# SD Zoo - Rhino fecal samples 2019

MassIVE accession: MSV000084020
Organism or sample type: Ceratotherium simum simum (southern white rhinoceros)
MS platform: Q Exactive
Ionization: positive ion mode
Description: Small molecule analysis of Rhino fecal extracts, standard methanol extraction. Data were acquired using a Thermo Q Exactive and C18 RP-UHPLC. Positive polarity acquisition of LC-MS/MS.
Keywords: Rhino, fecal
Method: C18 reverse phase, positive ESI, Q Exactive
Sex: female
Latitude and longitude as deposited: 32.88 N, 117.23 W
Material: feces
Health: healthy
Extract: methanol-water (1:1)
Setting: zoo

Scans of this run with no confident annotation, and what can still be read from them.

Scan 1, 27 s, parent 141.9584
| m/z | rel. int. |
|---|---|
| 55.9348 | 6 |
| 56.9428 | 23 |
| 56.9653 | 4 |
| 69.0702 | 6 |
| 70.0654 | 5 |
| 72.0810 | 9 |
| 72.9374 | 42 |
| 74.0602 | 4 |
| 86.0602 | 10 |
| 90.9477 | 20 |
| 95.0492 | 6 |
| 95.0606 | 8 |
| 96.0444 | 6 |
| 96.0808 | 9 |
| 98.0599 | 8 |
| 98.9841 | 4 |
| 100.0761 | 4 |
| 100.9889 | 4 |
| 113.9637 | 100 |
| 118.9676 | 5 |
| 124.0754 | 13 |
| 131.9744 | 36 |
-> Probably not a sample metabolite as such: iron adduct ion, FeC3H4NO2+. (p = 0.97)

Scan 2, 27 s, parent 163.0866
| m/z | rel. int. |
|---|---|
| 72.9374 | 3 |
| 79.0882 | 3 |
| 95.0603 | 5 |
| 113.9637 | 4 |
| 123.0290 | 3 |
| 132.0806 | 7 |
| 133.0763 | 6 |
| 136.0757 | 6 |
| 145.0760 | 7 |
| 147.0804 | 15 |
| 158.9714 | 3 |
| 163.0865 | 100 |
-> Ion C9H11N2O+, likely [M+H]+ of C9H10N2O; structure open.

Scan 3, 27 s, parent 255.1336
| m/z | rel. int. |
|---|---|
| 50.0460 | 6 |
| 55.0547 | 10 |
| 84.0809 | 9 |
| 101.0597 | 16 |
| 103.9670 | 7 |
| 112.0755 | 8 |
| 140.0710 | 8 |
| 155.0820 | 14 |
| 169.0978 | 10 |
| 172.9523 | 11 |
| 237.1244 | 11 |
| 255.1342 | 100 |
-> Composition C12H19N2O4+; not identified further. A better scan would help confirm this. (p = 0.95).
Annotated peaks: 255.1342 C12H19N2O4+ precursor | 169.0978 C8H13N2O2+ | 155.0820 C7H11N2O2+ | 140.0710 C7H10NO2+ | 112.0755 C6H10NO+ | 101.0597 C5H9O2+ | 84.0809 C5H10N+ | 55.0547 C4H7+

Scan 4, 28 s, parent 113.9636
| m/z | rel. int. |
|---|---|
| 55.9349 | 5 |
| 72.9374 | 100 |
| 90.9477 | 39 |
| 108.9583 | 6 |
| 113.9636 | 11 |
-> Probably not a sample metabolite as such: iron adduct ion, FeC2H4NO+. (p = 0.97)

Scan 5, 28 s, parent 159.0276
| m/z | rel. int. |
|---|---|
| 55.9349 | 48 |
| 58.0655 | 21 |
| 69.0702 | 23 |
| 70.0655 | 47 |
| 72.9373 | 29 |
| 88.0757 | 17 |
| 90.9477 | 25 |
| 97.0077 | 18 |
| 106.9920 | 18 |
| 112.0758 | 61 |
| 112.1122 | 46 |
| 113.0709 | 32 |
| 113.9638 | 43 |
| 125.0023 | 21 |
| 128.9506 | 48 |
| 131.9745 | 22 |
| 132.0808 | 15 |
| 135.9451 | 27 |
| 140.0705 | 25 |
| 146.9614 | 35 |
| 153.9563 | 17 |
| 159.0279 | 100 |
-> Not annotated.

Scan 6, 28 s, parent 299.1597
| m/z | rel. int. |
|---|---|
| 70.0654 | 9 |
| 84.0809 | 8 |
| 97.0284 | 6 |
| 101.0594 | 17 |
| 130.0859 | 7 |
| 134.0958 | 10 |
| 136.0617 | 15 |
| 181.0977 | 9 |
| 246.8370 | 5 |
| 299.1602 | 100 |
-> Tentative composition C14H23N2O5+. A better scan would help confirm this. (p = 0.89).
Annotated peaks: 299.1602 C14H23N2O5+ precursor | 181.0977 C9H13N2O2+ | 134.0958 C9H12N+ | 130.0859 C6H12NO2+ | 101.0594 C5H9O2+ | 97.0284 C5H5O2+ | 84.0809 C5H10N+ | 70.0654 C4H8N+

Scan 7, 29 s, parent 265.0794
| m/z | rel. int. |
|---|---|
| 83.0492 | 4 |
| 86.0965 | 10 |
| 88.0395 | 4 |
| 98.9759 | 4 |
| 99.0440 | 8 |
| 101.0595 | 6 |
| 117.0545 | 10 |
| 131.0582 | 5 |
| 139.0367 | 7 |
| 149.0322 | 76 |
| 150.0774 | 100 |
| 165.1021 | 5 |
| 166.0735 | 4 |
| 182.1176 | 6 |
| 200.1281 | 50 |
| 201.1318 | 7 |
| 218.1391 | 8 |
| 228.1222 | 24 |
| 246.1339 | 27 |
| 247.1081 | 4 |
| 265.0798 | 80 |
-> Likely Thymidine, Cc1cn(C2CC(O)C(CO)O2)c(=O)[nH]c1=O (C10H14N2O5, [M+Na]+). (p = 0.75).
Candidates for C10H14N2O5 [M+Na]+, with the chance of each: Thymidine, Cc1cn(C2CC(O)C(CO)O2)c(=O)[nH]c1=O: 75% | other: 25%
Annotated peaks: 265.0798 C10H14N2NaO5+ precursor | 149.0322 C5H6N2NaO2+ | 139.0367 C5H8NaO3+ | 131.0582 C6H8N2Na+ | 117.0545 C5H9O3+ (*C1CC(O)C(CO)O1) | 101.0595 C5H9O2+ | 99.0440 C5H7O2+ | 88.0395 C3H6NO2+ | 86.0965 C5H12N+ | 83.0492 C5H7O+

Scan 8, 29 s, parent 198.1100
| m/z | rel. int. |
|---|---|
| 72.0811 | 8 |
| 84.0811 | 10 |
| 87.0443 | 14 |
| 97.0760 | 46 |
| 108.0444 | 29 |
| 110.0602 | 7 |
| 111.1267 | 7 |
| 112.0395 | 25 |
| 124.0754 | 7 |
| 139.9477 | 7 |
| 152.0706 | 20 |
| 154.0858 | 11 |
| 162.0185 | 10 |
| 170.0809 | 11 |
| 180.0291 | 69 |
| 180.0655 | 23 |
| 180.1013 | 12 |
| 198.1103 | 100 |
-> Composition C8H17NNaO3+; not identified further. This ion alone may not settle the call.

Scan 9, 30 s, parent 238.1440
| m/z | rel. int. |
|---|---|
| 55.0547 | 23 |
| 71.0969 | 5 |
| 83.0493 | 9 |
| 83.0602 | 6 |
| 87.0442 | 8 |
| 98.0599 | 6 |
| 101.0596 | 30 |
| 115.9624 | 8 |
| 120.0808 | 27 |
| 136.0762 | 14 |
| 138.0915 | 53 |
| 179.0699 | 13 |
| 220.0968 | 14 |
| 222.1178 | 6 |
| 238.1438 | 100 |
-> Ion C13H20NO3+, likely [M+H]+ of C13H19NO3; structure open. (p = 0.71).
Candidates for C13H19NO3 [M+H]+, with the chance of each: 7-Angelylretronecine, CC=C(C)C(=O)OC1CCN2CC=C(CO)C12: 38% | CC=C(C)C(=O)OCC1=CCN2CCC(O)C12: 7% | CC=C(C)C(=O)OCC1=CCN2CC(O)CC12: 6% | CC=C(C)C(=O)OC1CC2C(CO)=CCN2C1: 5% | other: 44%
Annotated peaks: 238.1438 C13H20NO3+ precursor | 179.0699 C10H11O3+ | 138.0915 C8H12NO+ | 136.0762 C8H10NO+ | 120.0808 C8H10N+ | 101.0596 C5H9O2+ | 98.0599 C5H8NO+ | 87.0442 C4H7O2+ | 83.0493 C5H7O+ | 55.0547 C4H7+

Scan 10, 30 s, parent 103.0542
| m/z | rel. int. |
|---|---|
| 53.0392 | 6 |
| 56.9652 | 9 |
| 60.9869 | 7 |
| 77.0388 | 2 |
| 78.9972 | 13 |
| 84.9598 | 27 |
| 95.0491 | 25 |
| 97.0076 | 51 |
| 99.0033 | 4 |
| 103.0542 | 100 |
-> Tentative composition C8H7+. Possibly formed in the source. Much of the strong signal is not assigned to this ion.

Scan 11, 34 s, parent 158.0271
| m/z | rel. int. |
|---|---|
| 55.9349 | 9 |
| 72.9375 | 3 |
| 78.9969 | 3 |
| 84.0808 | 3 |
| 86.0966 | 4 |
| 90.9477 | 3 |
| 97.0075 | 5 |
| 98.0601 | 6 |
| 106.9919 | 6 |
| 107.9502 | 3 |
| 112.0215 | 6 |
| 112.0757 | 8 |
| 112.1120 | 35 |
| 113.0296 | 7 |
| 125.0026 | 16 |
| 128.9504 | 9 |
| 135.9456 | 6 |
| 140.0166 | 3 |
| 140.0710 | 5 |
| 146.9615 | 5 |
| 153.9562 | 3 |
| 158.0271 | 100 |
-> Tentative composition C6H8NO2S+. The call may need more than this one scan.

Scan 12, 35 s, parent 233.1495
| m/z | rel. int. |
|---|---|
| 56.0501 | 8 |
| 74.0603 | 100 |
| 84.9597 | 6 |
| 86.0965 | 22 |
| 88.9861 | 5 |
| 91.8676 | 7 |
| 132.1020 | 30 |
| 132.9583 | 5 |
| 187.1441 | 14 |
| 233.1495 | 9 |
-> Ion C10H21N2O4+, likely [M+H]+ of C10H20N2O4; structure open. (p = 0.97).
Candidates for C10H20N2O4 [M+H]+, with the chance of each: Threonylleucine, CC(C)CC(NC(=O)C(N)C(C)O)C(=O)O: 30% | Thr-Ile, CCC(C)C(NC(=O)C(N)C(C)O)C(=O)O: 10% | other: 60%
Annotated peaks: 233.1495 C10H21N2O4+ precursor | 187.1441 C9H19N2O2+ | 132.1020 C6H14NO2+ | 88.9861 C2HO4+ | 86.0965 C5H12N+ | 74.0603 C3H8NO+ | 56.0501 C3H6N+

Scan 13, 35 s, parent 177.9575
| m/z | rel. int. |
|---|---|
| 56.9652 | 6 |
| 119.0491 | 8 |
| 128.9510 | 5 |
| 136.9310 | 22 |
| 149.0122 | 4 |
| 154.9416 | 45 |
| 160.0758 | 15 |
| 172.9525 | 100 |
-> Reads as inorganic or metal-containing ion. (p = 0.80)

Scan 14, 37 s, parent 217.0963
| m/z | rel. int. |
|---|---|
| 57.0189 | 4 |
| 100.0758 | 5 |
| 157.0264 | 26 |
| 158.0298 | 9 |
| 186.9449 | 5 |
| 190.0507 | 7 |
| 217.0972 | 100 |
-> Tentative composition C12H13N2O2+. A better scan would help confirm this.

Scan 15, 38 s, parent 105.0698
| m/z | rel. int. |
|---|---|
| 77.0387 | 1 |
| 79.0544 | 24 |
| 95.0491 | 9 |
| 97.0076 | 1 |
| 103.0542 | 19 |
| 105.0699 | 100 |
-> Composition C8H9+; not identified further.

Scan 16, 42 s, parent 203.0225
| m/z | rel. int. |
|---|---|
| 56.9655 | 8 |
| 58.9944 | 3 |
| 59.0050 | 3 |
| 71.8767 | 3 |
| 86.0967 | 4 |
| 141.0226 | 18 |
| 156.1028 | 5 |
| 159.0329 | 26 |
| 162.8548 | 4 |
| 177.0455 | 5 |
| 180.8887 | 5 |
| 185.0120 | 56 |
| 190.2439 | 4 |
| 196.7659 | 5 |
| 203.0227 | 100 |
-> Probably not a sample metabolite as such: calcium adduct ion, CaC6H11O5+. (p = 0.80)

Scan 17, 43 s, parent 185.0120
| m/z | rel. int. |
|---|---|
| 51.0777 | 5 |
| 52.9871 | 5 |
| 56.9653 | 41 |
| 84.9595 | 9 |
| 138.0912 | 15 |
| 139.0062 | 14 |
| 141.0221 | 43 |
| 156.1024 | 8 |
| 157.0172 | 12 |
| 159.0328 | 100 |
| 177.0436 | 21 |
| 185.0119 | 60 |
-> Probably not a sample metabolite as such: calcium adduct ion, CaC6H9O4+. (p = 0.71)

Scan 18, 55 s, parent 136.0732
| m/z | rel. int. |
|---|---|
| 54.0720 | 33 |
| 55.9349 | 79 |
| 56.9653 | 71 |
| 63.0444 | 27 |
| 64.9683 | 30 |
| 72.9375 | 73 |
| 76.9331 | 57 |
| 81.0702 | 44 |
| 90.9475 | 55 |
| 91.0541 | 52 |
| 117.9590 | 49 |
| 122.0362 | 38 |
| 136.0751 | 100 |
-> Reads as inorganic or metal-containing ion. (p = 0.80)

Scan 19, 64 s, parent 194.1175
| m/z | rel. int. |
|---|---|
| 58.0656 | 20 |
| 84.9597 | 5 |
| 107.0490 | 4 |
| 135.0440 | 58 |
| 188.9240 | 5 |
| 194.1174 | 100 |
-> Tentatively (4-carboxyphenyl)methyl-trimethylazanium, C[N+](C)(C)Cc1ccc(C(=O)O)cc1 (C11H16NO2, [M]+). (p = 0.56).
Candidates for C11H16NO2 [M]+, with the chance of each: (4-carboxyphenyl)methyl-trimethylazanium, C[N+](C)(C)Cc1ccc(C(=O)O)cc1: 56% | (3-carboxyphenyl)methyl-trimethylazanium, C[N+](C)(C)Cc1cccc(C(=O)O)c1: 6% | other: 38%
Annotated peaks: 194.1174 C11H16NO2+ precursor | 135.0440 C8H7O2+ | 107.0490 C7H7O+ | 58.0656 C3H8N+

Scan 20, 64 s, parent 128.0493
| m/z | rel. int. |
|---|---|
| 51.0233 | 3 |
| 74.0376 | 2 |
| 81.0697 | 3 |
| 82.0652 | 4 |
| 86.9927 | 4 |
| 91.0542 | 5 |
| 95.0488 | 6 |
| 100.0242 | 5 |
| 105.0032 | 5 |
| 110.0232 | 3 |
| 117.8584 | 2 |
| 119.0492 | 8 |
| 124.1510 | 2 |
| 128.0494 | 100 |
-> Composition C9H6N+; not identified further. This ion alone may not settle the call.

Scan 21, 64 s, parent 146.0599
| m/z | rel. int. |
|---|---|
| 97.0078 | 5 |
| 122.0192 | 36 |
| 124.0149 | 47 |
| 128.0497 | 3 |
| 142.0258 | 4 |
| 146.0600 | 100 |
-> Composition C9H8NO+; not identified further.

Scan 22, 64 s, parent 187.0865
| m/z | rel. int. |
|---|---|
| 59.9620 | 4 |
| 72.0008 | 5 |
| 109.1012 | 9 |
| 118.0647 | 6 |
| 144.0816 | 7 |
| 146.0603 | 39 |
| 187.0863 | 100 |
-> Composition C11H11N2O+; not identified further. A better scan would help confirm this. (p = 0.97).
Annotated peaks: 187.0863 C11H11N2O+ precursor | 146.0603 C9H8NO+ | 144.0816 C10H10N+ | 118.0647 C8H8N+
